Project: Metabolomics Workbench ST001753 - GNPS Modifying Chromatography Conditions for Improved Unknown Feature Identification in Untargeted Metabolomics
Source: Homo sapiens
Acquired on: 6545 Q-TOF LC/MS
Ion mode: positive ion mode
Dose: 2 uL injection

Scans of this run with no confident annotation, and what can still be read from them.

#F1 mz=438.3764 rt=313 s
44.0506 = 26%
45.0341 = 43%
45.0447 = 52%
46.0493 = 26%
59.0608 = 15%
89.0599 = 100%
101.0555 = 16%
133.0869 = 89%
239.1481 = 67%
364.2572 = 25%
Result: Best ion formula, uncertain: C23H52NO6+. Class: Organooxygen compounds.
Peak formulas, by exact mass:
  239.1481 C10H23O6+ (loss of C13H29N)
  45.0341 C2H5O+

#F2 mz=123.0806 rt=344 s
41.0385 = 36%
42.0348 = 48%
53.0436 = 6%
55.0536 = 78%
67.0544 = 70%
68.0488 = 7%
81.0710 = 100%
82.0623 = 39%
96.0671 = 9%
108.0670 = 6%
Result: C8H11O+; most likely C8H10O as [M+H]+. No structure assigned.
Peak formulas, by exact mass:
  81.0710 C6H9+ (loss of C2H2O)
  67.0544 C5H7+ (loss of C3H4O)
  55.0536 C4H7+ (loss of C4H4O)
  41.0385 C3H5+ (loss of C5H6O)
Possible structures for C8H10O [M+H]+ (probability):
  0.24 1-methyl-3-oxatricyclo[3.2.1.02,4]oct-2(4)-ene, CC12CCC(C1)C1=C2O1
  0.07 3-methylbicyclo[3.2.0]hept-3-en-6-one, CC1=CC2C(=O)CC2C1
  0.06 tetracyclo[5.1.0.01,3.04,6]octan-5-ol, OC1C2C1C1CC13CC23
  0.63 other

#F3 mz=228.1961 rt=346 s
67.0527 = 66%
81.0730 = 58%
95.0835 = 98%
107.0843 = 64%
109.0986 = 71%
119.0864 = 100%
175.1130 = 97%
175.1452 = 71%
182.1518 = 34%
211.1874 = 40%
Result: Ion formula C13H26NO2+; adduct and structure open. Some main peaks are unassigned, so the spectrum may be mixed.

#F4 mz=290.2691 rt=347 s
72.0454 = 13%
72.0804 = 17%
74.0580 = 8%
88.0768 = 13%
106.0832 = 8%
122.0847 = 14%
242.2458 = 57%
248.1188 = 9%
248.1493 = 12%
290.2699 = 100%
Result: C16H36NO3+; most likely C16H35NO3 as [M+H]+. No structure assigned.
Peak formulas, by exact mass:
  290.2699 C16H36NO3+ precursor
  242.2458 C15H32NO+ (loss of CH4O2)
  88.0768 C4H10NO+
  72.0804 C4H10N+
  72.0454 C3H6NO+
Possible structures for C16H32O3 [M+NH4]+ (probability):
  0.19 16-hydroxypalmitic acid, O=C(O)CCCCCCCCCCCCCCCO
  0.81 other

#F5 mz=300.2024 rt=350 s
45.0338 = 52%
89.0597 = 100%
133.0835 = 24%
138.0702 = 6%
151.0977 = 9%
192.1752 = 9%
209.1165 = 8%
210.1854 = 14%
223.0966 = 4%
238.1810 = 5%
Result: Likely Hexaethylene glycol, OCCOCCOCCOCCOCCOCCO or a close isomer (C12H26O7, [M+NH4]+).
Peak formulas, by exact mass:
  89.0597 C4H9O2+
  45.0338 C2H5O+
Possible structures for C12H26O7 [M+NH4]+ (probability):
  0.44 Hexaethylene glycol, OCCOCCOCCOCCOCCOCCO
  0.56 other

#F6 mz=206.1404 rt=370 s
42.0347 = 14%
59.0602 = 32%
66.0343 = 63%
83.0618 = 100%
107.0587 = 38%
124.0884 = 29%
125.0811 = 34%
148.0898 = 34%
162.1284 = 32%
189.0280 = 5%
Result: Best ion formula, uncertain: C10H16N5+. This spectrum alone may not be enough to confirm it.

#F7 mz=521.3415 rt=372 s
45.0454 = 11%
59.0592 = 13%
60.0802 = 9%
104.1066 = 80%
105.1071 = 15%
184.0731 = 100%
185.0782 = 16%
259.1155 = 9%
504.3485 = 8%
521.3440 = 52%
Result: Small ions: 104.1066 C5H14NO+, 60.0802 C3H10N+, 59.0592 C2H7N2+. Possible markers: 104.1066 (choline).

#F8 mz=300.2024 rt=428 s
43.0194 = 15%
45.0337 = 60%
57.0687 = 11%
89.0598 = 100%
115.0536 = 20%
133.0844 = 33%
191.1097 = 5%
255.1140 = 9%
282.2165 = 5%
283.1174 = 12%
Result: Likely Hexaethylene glycol, OCCOCCOCCOCCOCCOCCO or a close isomer (C12H26O7, [M+NH4]+).
Peak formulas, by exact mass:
  115.0536 C9H7+ (loss of C3H23NO7)
  89.0598 C4H9O2+
  57.0687 C4H9+
  45.0337 C2H5O+
Possible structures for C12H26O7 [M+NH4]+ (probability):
  0.44 Hexaethylene glycol, OCCOCCOCCOCCOCCOCCO
  0.56 other

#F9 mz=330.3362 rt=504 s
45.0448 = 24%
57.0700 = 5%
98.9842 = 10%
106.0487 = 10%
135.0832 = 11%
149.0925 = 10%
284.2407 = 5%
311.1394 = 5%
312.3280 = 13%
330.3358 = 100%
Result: Best ion formula, uncertain: C20H44NO2+.

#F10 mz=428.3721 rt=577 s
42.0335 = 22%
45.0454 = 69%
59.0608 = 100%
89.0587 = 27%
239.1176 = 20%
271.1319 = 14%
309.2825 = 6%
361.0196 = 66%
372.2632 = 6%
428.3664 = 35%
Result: Small ions: 89.0587 C4H9O2+, 59.0608 C2H7N2+, 42.0335 C2H4N+. Possible markers: 89.0587 (polyethylene glycol unit).

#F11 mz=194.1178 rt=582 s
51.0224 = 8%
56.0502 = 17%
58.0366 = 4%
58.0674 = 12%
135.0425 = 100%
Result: Ion formula C11H16NO2+; adduct and structure open. This scan alone may not settle the call. Some main peaks are unassigned, so the spectrum may be mixed.
